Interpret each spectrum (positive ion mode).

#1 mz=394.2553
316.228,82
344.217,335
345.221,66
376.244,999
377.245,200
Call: Precursor loses H2O to 376.244. Candidate ion formulas, none certain: C20H37NNaO5+, score 0.22. Retention time: 4.8 min.

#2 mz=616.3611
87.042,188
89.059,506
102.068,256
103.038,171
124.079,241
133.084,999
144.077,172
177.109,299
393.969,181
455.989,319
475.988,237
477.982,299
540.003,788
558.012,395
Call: Fragments with one fitting formula: 103.038 C4H7O3+, 89.059 C4H9O2+. Often a marker: 89.059 (polyethylene glycol unit); isomers are possible. Retention time: 4.5 min.

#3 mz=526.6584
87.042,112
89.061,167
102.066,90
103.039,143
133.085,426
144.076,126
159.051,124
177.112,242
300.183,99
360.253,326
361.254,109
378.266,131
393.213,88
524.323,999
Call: Fragments with one fitting formula: 144.076 C5H10N3O2+, 103.039 C4H7O3+, 89.061 C4H9O2+. Often a marker: 89.061 (polyethylene glycol unit); isomers are possible. Retention time: 4.4 min.

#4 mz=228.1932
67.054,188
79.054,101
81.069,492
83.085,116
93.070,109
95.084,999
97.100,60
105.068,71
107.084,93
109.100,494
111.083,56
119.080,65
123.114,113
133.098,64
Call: No annotation. Retention time: 5.0 min.

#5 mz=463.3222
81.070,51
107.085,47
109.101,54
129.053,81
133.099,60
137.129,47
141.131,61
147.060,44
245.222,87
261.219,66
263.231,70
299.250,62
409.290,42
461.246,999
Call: Fragments with one fitting formula: 109.101 C8H13+, 81.070 C6H9+. Retention time: 5.5 min.

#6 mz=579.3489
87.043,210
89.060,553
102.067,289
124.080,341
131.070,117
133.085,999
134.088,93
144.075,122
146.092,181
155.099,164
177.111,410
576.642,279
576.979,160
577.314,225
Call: Fragments with one fitting formula: 144.075 C5H10N3O2+, 89.060 C4H9O2+, 87.043 C4H7O2+. Often a marker: 89.060 (polyethylene glycol unit); isomers are possible. Retention time: 4.4 min.

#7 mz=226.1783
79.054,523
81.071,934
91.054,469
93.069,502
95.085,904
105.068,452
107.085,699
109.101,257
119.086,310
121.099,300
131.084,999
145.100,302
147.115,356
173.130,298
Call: The ion is C13H24NO2+. Retention time: 8.4 min.
Peak formulas, by exact mass: 79.054 = C6H7+; 81.071 = C6H9+; 91.054 = C7H7+; 93.069 = C7H9+; 95.085 = C7H11+; 107.085 = C8H11+; 109.101 = C8H13+; 119.086 = C9H11+; 145.100 = C11H13+ loss of C2H11NO2

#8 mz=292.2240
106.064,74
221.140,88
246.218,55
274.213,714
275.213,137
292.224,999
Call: Precursor loses H2O to 274.213. Candidate ion formulas, none certain: C16H31NNaO2+, score 0.17. Retention time: 4.5 min.

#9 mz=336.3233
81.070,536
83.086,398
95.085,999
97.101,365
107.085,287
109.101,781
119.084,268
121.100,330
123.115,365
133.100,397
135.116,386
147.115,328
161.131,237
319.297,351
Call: Tentative composition C22H42NO+. Retention time: 7.5 min.
Peak formulas, by exact mass: 81.070 = C6H9+; 83.086 = C6H11+; 95.085 = C7H11+; 97.101 = C7H13+; 107.085 = C8H11+; 109.101 = C8H13+; 119.084 = C9H11+; 121.100 = C9H13+; 123.115 = C9H15+; 133.100 = C10H13+; 135.116 = C10H15+; 319.297 = C22H39O+ loss of NH3

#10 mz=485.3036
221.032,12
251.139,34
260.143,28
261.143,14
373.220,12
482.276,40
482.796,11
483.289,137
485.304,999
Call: Candidate ion formulas, none certain: C25H45N2O5S+, score 0.15. Retention time: 5.7 min.

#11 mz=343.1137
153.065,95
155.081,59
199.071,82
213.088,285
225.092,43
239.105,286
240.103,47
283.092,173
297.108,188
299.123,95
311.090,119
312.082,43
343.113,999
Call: Precursor loses CO2 to 299.123, CH2O2 to 297.108, C2H4O2 to 283.092. Retention time: 1.0 min.

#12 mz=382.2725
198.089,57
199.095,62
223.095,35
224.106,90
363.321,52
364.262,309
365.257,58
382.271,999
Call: Precursor loses H2O to 364.262. Candidate ion formulas, none certain: C18H41NO5P+, score 0.86. The first would be C18H40NO5P as [M+H]+. Assuming C18H41NO5P+: fragments: 364.262 C18H39NO4P+, 224.106 C8H19NO4P+, 198.089 C6H17NO4P+. Retention time: 8.0 min.

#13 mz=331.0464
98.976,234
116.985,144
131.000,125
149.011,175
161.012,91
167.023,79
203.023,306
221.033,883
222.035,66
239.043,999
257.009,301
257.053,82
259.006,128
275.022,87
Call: Candidate ion formulas, none certain: C12H10F3N4O2S+, score 0.09. Retention time: 0.3 min.

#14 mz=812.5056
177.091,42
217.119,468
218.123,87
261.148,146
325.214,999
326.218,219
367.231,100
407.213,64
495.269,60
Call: [M+NH4]+ of C50H66O8, probably CC(C)(C)c1cc(C(C)(CC(=O)OCCOC(=O)CC(C)(c2ccc(O)c(C(C)(C)C)c2)c2ccc(O)c(C(C)(C)C)c2)c2ccc(O)c(C(C)(C)C)c2)ccc1O. Likely class: Benzene and substituted derivatives. Retention time: 8.3 min.
Peak formulas, by exact mass: 177.091 = C11H13O2+; 261.148 = C16H21O3+; 325.214 = C22H29O2+ (*C(C)(c1ccc(O)c(C(C)(C)C)c1)c1ccc(O)c(C(C)(C)C)c1); 367.231 = C17H35O8+
Structure candidates for C50H66O8 [M+NH4]+, most likely first: CC(C)(C)c1cc(C(C)(CC(=O)OCCOC(=O)CC(C)(c2ccc(O)c(C(C)(C)C)c2)c2ccc(O)c(C(C)(C)C)c2)c2ccc(O)c(C(C)(C)C)c2)ccc1O 0.70; other 0.30

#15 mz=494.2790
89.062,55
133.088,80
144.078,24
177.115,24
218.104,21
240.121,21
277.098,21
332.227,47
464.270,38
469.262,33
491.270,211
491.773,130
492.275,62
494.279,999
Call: Precursor loses CH2O to 464.270, C6H10O5 to 332.227. Retention time: 3.9 min.

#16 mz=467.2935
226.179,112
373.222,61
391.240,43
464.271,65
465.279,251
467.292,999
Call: Candidate ion formulas, none certain: C25H43N2O4S+, score 0.13. Retention time: 6.2 min.

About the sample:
MS platform: impact
Study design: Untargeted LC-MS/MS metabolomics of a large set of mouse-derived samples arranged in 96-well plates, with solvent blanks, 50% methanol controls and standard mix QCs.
Sample metadata: run type: blank; method: C18 RP-UHPLC, Bruker Maxis Impact, positive mode LC-MS/MS
